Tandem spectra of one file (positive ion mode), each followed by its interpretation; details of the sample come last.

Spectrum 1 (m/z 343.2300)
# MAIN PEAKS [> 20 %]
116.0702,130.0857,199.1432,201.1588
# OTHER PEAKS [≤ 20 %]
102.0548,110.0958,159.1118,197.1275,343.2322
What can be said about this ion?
Ion formula probably C16H31N4O4+. Confidence 0.66. Retention 4.3 min.
Annotated peaks: 116.0702: C5H10NO2+; 130.0857: C6H12NO2+; 197.1275: C10H17N2O2+; 199.1432: C10H19N2O2+; 201.1588: C10H21N2O2+; 343.2322: C16H31N4O4+ (precursor)

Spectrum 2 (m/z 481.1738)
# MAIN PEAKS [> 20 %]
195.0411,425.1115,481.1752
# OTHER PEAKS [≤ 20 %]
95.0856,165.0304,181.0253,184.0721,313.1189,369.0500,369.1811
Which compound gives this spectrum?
Precursor loses C4H8 to 425.1115. Ranked ion formulas (unconfirmed): C20H35O9P2+ (100% of fragment height). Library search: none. Retention 11.3 min.

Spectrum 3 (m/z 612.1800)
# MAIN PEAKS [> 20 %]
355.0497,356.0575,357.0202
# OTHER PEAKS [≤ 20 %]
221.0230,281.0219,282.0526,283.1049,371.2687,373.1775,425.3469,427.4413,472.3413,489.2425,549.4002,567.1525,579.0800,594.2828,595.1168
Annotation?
Ranked ion formulas (unconfirmed): C29H30N3O12+ (57% of fragment height). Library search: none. Retention 4.5 min.

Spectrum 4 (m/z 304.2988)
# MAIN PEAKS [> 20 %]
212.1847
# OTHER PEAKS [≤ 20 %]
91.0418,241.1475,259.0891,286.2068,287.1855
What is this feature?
The ion is C21H38N+. A better scan would help confirm this. Retention 11.7 min.

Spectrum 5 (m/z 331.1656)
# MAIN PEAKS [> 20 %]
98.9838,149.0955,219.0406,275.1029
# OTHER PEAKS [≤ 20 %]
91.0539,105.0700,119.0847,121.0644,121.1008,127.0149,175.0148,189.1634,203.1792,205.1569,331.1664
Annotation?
Precursor loses C4H8 to 275.1029. Ranked ion formulas (unconfirmed): C16H28O5P+ (90% of fragment height). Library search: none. Retention 11.2 min.

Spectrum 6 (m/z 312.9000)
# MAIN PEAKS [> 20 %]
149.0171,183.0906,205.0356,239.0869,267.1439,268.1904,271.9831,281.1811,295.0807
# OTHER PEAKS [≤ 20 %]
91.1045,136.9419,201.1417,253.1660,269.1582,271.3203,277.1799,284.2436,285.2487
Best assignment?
Likely inorganic or metal-containing ion. A better scan would help confirm this. Confidence 0.78. Retention 3.6 min.

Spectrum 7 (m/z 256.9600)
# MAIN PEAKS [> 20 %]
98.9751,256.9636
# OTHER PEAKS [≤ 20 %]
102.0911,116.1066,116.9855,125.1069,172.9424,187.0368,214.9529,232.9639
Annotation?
Likely inorganic or metal-containing ion. Confidence 0.80. Retention 3.6 min.

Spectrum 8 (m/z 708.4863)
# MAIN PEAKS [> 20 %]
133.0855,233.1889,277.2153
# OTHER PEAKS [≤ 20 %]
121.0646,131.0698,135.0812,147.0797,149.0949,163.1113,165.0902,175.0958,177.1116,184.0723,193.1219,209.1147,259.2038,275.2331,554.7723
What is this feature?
Ion C36H70NO12+, likely [M+NH4]+ of C36H66O12; structure open. Confidence 0.89. Retention 11.4 min.
Annotated peaks: 121.0646: C8H9O+; 131.0698: C6H11O3+; 133.0855: C6H13O3+; 147.0797: C10H11O+; 149.0949: C10H13O+; 163.1113: C11H15O+; 165.0902: C10H13O2+; 175.0958: C8H15O4+; 177.1116: C8H17O4+; 184.0723: C9H12O4+•; 233.1889: C16H25O+; 259.2038: C18H27O+; 277.2153: C18H29O2+
Candidates for C36H66O12 [M+NH4]+, with the chance of each: Octoxynol-11, CC(C)(C)CC(C)(C)c1ccc(OCCOCCOCCOCCOCCOCCOCCOCCOCCOCCOCCO)cc1 (0.26); CCCCCCCCc1ccc(OCCOCCOCCOCCOCCOCCOCCOCCOCCOCCOCCO)cc1 (0.20); none of these (0.54)

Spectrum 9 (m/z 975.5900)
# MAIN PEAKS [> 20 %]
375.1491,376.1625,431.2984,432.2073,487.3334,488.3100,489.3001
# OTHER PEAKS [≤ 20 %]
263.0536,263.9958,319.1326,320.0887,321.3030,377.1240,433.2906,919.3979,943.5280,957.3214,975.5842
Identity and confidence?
Ion formula probably C58H87O8P2+. The selected precursor is its M+2 isotope peak. Confidence 0.53. Retention 12.0 min.

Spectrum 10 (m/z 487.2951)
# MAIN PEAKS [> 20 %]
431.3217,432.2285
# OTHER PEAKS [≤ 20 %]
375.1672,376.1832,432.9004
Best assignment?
The ion is C29H44O4P+. A better scan would help confirm this. Some main peaks are unassigned, so the spectrum may be mixed. Retention 9.0 min.

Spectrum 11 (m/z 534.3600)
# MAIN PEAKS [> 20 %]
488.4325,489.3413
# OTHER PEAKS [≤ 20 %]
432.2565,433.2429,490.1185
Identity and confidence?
Precursor loses CH3NO to 489.3413. Ranked ion formulas (unconfirmed): C27H52NO9+ (67% of fragment height). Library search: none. Retention 8.5 min.

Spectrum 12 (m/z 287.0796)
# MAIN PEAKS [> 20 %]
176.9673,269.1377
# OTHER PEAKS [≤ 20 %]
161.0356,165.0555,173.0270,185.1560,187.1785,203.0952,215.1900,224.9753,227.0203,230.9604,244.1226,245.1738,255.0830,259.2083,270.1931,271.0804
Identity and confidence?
Ion formula probably C9H21O6P2+. Some main peaks are unassigned, so the spectrum may be mixed. Retention 7.1 min.

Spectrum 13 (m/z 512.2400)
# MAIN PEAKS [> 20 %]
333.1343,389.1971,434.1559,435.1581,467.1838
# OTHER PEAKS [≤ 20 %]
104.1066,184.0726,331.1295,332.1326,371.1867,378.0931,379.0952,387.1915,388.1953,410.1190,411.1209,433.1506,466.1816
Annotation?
Precursor loses C2H7N to 467.1838. Fragments with one fitting formula: 104.1066 C5H14NO+. No formula scored well. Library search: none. Retention 7.5 min.

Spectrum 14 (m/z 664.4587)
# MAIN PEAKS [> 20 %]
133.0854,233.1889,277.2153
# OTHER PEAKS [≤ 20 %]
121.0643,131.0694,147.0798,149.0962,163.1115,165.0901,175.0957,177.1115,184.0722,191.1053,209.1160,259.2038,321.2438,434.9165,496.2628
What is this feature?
[M+NH4]+ of C34H62O11; a weak lead is Oxtoxynol-10, CC(C)(C)CC(C)(C)c1ccc(OCCOCCOCCOCCOCCOCCOCCOCCOCCOCCO)cc1 or something close to it. Likely class: Benzene and substituted derivatives. Confidence 0.51. Retention 11.5 min.
Annotated peaks: 121.0643: C8H9O+; 131.0694: C6H11O3+; 133.0854: C6H13O3+; 147.0798: C10H11O+; 149.0962: C10H13O+; 165.0901: C10H13O2+; 177.1115: C8H17O4+; 191.1053: C12H15O2+; 209.1160: C12H17O3+; 233.1889: C16H25O+; 259.2038: C18H27O+; 277.2153: C18H29O2+
Candidates for C34H62O11 [M+NH4]+, with the chance of each: Oxtoxynol-10, CC(C)(C)CC(C)(C)c1ccc(OCCOCCOCCOCCOCCOCCOCCOCCOCCOCCO)cc1 (0.29); CCCCCCCCc1ccc(OCCOCCOCCOCCOCCOCCOCCOCCOCCOCCO)cc1 (0.09); CCCCCC(C)(C)c1ccc(OCCOCCOCCOCCOCCOCCOCCOCCOCCOCCO)cc1 (0.03); none of these (0.59)

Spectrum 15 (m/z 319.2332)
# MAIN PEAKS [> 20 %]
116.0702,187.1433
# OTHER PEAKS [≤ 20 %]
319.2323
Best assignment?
Ion C14H31N4O4+, likely [M+H]+ of C14H30N4O4; structure open. Confidence 0.73. Retention 5.3 min.
Annotated peaks: 116.0702: C5H10NO2+; 187.1433: C9H19N2O2+; 319.2323: C14H31N4O4+ (precursor)
Candidates for C14H30N4O4 [M+H]+, with the chance of each: COC(=O)NCCCNCCCCNCCCNC(=O)OC (in silico) (0.12); none of these (0.88)

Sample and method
Organism: Mus musculus
Mass spectrometer: LTQ Orbitrap Velos
Study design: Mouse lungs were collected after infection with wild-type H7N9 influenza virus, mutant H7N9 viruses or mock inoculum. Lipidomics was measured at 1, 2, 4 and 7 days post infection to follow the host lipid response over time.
Material: lung
Time: 1 days
Method: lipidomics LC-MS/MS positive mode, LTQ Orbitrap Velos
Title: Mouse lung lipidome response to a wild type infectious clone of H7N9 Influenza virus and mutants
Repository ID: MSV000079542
